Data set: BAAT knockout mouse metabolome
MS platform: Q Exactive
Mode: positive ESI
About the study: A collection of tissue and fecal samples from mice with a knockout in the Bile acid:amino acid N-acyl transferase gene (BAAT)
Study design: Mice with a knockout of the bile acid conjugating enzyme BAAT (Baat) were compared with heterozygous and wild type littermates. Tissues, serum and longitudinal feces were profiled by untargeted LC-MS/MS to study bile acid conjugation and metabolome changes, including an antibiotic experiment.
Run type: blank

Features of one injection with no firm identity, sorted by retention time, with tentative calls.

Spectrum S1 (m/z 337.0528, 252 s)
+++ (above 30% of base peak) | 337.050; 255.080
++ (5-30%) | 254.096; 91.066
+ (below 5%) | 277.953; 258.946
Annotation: Formula candidates: C19H11ClFN2O+ (score 0.15, explains 44%); C19H13O4S+ (score 0.08, explains 44%). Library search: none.

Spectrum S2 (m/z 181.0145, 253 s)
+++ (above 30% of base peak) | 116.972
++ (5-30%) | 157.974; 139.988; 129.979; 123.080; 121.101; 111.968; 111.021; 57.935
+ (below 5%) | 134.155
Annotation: Reads as inorganic or metal-containing ion.

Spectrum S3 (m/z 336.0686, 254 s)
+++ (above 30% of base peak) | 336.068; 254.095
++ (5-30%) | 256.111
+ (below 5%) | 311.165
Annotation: Best ion formula, uncertain: C19H14NO3S+. A better scan would help confirm this.
Fragment ions: 254.095 C19H12N+ (H2O3S lost); 336.068 precursor
Chance of each structure for C19H13NO3S [M+H]+: 3-benzo[b]quinolizin-5-ium-11-ylbenzenesulfonic acid, O=S(=O)([O-])c1cccc(-c2c3ccccc3c[n+]3ccccc23)c1 (24%); 2-phenanthridin-6-ylbenzenesulfonic acid, O=S(=O)(O)c1ccccc1-c1nc2ccccc2c2ccccc12 (8%); other (68%)

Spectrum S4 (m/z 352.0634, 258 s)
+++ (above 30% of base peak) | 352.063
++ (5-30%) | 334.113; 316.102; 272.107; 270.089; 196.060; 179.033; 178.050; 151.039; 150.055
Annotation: Best ion formula, uncertain: C19H14NO4S+. A better scan would help confirm this.

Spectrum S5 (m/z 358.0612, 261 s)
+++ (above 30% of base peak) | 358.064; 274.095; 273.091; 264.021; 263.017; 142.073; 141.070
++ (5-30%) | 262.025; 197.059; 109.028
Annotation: Reads as metal adduct ion.

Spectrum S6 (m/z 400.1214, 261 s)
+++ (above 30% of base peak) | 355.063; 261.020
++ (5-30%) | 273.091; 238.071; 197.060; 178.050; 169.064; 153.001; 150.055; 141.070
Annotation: Best ion formula, uncertain: C21H22NO5S+. A better scan would help confirm this.
Fragment ions: 141.070 C11H9+; 150.055 C8H8NO2+; 153.001 C7H5O2S+; 169.064 C12H9O+; 178.050 C9H8NO3+; 197.060 C13H9O2+; 238.071 C11H12NO5+; 261.020 C13H9O4S+; 273.091 C19H13O2+; 355.063 C19H15O5S+ (C2H7N lost)

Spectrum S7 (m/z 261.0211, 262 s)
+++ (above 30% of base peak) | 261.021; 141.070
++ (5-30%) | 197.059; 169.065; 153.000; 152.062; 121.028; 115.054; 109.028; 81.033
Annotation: Likely formula C13H8O4S ([M+H]+, ion C13H9O4S+).
Fragment ions: 81.033 C5H5O+; 109.028 C6H5O2+; 115.054 C9H7+; 121.028 C7H5O2+; 141.070 C11H9+; 153.000 C7H5O2S+; 169.065 C12H9O+ (CO3S lost); 197.059 C13H9O2+ (O2S lost); 261.021 precursor
Chance of each structure for C13H8O4S [M+H]+: O=C1Oc2ccccc2S(=O)(=O)c2ccccc21 (in silico) (7%); 3-hydroxy-10,10-dioxothioxanthen-9-one, O=C1c2ccccc2S(=O)(=O)c2cc(O)ccc21 (6%); O=C1c2ccccc2OS(=O)(=O)c2ccccc21 (in silico) (5%); 10,10-dioxophenoxathiine-3-carbaldehyde, O=Cc1ccc2c(c1)Oc1ccccc1S2(=O)=O (3%); other (79%)

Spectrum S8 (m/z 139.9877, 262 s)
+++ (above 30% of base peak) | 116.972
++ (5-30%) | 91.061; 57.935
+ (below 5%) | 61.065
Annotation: Reads as inorganic or metal-containing ion. A better scan would help confirm this.

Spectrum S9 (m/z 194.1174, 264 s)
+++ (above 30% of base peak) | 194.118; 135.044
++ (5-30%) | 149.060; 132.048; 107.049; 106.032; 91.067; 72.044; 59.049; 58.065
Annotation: [M]+ of C11H16NO2; best candidate, uncertain: (4-carboxyphenyl)methyl-trimethylazanium, C[N+](C)(C)Cc1ccc(C(=O)O)cc1.
Fragment ions: 58.065 C3H8N+; 59.049 C3H7O+; 72.044 C3H6NO+; 107.049 C7H7O+ (C4H9NO lost); 135.044 C8H7O2+ (C3H9N lost); 149.060 C9H9O2+ (C2H7N lost); 194.118 precursor
Chance of each structure for C11H16NO2 [M]+: (4-carboxyphenyl)methyl-trimethylazanium, C[N+](C)(C)Cc1ccc(C(=O)O)cc1 (54%); (3-carboxyphenyl)methyl-trimethylazanium, C[N+](C)(C)Cc1cccc(C(=O)O)c1 (6%); other (40%)

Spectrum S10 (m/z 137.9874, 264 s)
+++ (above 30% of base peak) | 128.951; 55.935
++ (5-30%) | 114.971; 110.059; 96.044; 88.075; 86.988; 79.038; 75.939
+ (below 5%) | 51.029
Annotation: Reads as inorganic or metal-containing ion.

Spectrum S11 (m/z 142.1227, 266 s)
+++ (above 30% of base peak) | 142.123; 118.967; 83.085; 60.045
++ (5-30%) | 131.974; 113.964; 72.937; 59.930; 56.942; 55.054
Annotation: Likely formula C8H15NO ([M+H]+, ion C8H16NO+).
Fragment ions: 55.054 C4H7+ (C4H9NO lost); 60.045 C2H6NO+ (C6H10 lost); 83.085 C6H11+ (C2H5NO lost); 142.123 precursor
Chance of each structure for C8H15NO [M+H]+: N-Cyclohexylacetamide, CC(=O)NC1CCCCC1 (49%); other (51%)

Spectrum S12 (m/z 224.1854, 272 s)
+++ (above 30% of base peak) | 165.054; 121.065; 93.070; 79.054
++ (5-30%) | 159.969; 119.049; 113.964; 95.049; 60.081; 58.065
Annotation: Best ion formula, uncertain: C10H26NO4+.
Fragment ions: 79.054 C6H7+; 93.070 C7H9+; 95.049 C6H7O+

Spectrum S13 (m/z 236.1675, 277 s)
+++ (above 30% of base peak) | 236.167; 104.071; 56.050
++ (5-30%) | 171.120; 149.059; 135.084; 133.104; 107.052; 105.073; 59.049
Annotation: Formula candidates: C11H26NO2S+ (score 0.58, explains 60%). If right, neutral C11H25NO2S, [M+H]+. Under C11H26NO2S+: main product ions: 171.120 C10H19S+, 135.084 C6H15OS+, 133.104 C7H17S+, 107.052 C4H11OS+, 104.071 C4H10NO2+, 59.049 C3H7O+, 56.050 C3H6N+. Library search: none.

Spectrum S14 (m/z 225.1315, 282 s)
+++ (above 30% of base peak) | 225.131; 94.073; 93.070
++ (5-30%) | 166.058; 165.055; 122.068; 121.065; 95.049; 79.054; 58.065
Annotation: Mass differences fit C3H9N to 166.058. Fragments with one fitting formula: 121.065 C8H9O+, 95.049 C6H7O+, 93.070 C7H9+, 79.054 C6H7+, 58.065 C3H8N+. Formula: undetermined. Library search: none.

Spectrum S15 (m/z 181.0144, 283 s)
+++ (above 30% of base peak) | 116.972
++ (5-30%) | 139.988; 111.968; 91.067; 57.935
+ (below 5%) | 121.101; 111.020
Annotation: Reads as inorganic or metal-containing ion.

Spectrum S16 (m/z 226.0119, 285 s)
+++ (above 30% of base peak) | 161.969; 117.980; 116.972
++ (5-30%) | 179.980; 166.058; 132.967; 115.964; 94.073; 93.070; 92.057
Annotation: Reads as inorganic or metal-containing ion.

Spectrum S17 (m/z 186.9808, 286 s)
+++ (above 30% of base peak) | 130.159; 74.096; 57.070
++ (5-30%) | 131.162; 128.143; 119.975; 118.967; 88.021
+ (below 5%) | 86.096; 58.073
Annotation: Reads as inorganic or metal-containing ion. A better scan would help confirm this.

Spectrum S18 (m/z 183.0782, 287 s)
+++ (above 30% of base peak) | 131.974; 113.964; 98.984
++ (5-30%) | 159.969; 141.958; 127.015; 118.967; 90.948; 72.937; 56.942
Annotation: Ion formula C6H16O4P+; adduct and structure open. A better scan would help confirm this. Much of the strong signal is not assigned to this ion.

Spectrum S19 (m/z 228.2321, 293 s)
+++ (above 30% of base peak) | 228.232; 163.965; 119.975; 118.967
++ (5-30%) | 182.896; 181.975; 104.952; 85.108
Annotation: Reads as inorganic or metal-containing ion.

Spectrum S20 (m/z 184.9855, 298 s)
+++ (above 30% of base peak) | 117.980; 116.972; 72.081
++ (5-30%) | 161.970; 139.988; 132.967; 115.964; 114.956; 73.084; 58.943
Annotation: Reads as inorganic or metal-containing ion.

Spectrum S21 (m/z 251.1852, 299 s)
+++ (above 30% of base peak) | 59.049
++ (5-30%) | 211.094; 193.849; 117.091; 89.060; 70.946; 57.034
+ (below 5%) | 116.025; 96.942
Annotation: [M+H]+ of C12H26O5; a weak lead is Tetrapropylene glycol, CC(O)COC(C)COC(C)COC(C)CO or something close to it.
Fragment ions: 57.034 C3H5O+; 59.049 C3H7O+; 89.060 C4H9O2+; 117.091 C6H13O2+
Chance of each structure for C12H26O5 [M+H]+: Tetrapropylene glycol, CC(O)COC(C)COC(C)COC(C)CO (32%); CC(O)COCC(C)OC(C)COCC(C)O (7%); 1-[2-[2-(2-hydroxypropoxy)propoxy]propoxy]propan-2-ol, CC(O)COCC(C)OCC(C)OCC(C)O (6%); 3-[3-[3-(3-hydroxypropoxy)propoxy]propoxy]propan-1-ol, OCCCOCCCOCCCOCCCO (4%); other (51%)

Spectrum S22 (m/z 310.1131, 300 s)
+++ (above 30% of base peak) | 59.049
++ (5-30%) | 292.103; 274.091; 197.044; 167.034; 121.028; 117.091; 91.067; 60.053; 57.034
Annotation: Likely N-acetylneuraminate, CC(=O)NC1C(O)CC(O)(C(=O)O)OC1C(O)C(O)CO or a close isomer (C11H19NO9, [M+H]+).
Fragment ions: 57.034 C3H5O+; 59.049 C3H7O+; 117.091 C6H13O2+; 121.028 C7H5O2+; 167.034 C8H7O4+; 197.044 C9H9O5+; 292.103 C11H18NO8+ (H2O lost)
Chance of each structure for C11H19NO9 [M+H]+: N-acetylneuraminate, CC(=O)NC1C(O)CC(O)(C(=O)O)OC1C(O)C(O)CO (37%); Aceneuramic acid, CC(=O)NC(C(O)CC(=O)C(=O)O)C(O)C(O)C(O)CO (16%); CC(=O)NC(C(O)C(O)CO)C1OC(O)(C(=O)O)CC1O (7%); CC(=O)NC1C(O)CC2(OC1C(O)C(O)CO)OC2(O)O (7%); CC(=O)NC1C(O)CC(O)(C(=O)O)OC(C(O)CO)C1O (5%); other (28%)

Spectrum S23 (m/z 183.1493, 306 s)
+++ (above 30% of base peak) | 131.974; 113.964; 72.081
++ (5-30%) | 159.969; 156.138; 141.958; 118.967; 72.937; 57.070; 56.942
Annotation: Likely formula C10H18N2O ([M+H]+, ion C10H19N2O+). Much of the strong signal is not assigned to this ion.

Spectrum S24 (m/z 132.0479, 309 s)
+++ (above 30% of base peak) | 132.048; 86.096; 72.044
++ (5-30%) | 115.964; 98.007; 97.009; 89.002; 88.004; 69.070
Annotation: Best ion formula, uncertain: C5H10NOS+. May be an in-source fragment.

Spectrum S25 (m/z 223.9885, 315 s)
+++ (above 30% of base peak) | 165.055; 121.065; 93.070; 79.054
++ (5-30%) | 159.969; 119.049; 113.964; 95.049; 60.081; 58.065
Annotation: Formula: undetermined. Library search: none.

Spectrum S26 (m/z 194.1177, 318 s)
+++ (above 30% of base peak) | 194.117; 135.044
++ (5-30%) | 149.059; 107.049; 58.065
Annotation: [M]+ of C11H16NO2; best candidate, uncertain: (4-carboxyphenyl)methyl-trimethylazanium, C[N+](C)(C)Cc1ccc(C(=O)O)cc1.
Fragment ions: 58.065 C3H8N+; 107.049 C7H7O+ (C4H9NO lost); 135.044 C8H7O2+ (C3H9N lost); 149.059 C9H9O2+ (C2H7N lost); 194.117 precursor
Chance of each structure for C11H16NO2 [M]+: (4-carboxyphenyl)methyl-trimethylazanium, C[N+](C)(C)Cc1ccc(C(=O)O)cc1 (57%); (3-carboxyphenyl)methyl-trimethylazanium, C[N+](C)(C)Cc1cccc(C(=O)O)c1 (6%); other (37%)

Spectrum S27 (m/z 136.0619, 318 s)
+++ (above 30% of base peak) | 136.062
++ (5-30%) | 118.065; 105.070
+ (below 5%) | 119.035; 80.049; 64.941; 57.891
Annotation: Best ion formula, uncertain: C5H6N5+.

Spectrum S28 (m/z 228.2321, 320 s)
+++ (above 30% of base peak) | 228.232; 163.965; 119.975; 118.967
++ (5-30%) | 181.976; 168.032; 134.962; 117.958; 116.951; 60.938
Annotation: Reads as inorganic or metal-containing ion.

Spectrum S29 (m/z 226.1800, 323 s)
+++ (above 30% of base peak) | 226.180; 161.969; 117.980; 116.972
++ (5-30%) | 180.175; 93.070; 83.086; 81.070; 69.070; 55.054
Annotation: Best ion formula, uncertain: C13H24NO2+.

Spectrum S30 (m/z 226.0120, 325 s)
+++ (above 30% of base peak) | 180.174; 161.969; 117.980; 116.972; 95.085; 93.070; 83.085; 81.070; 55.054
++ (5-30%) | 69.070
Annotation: Reads as inorganic or metal-containing ion. A better scan would help confirm this.

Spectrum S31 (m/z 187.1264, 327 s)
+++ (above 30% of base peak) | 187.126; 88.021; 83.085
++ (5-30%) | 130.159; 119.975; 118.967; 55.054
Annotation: [M+H]+ of C9H18N2S, probably 3-cyclohexyl-1,1-dimethylthiourea, CN(C)C(=S)NC1CCCCC1. Class: Thioureas.
Fragment ions: 55.054 C4H7+; 83.085 C6H11+ (*C1CCCCC1); 88.021 C3H6NS+ (C6H13N lost); 187.126 precursor
Chance of each structure for C9H18N2S [M+H]+: 3-cyclohexyl-1,1-dimethylthiourea, CN(C)C(=S)NC1CCCCC1 (74%); other (26%)

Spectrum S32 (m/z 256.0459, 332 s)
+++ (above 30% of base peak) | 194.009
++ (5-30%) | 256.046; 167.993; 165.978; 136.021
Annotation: [M+H]+ of C11H13NO2S2, probably 2-[2-(1,3-benzothiazol-2-ylsulfanyl)ethoxy]ethanol, OCCOCCSc1nc2ccccc2s1.
Fragment ions: 136.021 C7H6NS+ (*c1nc2ccccc2s1); 165.978 C7H4NS2+ (*Sc1nc2ccccc2s1); 167.993 C7H6NS2+ (*Sc1nc2ccccc2s1); 194.009 C9H8NS2+ (*CCSc1nc2ccccc2s1); 256.046 precursor
Chance of each structure for C11H13NO2S2 [M+H]+: 2-[2-(1,3-benzothiazol-2-ylsulfanyl)ethoxy]ethanol, OCCOCCSc1nc2ccccc2s1 (79%); other (21%)

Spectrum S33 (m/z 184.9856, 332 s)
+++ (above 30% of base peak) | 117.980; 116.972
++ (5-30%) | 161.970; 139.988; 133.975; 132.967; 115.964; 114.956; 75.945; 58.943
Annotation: Reads as inorganic or metal-containing ion.

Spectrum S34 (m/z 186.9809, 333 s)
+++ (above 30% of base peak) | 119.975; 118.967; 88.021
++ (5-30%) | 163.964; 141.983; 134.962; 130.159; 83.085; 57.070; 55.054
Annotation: Reads as inorganic or metal-containing ion. A better scan would help confirm this.
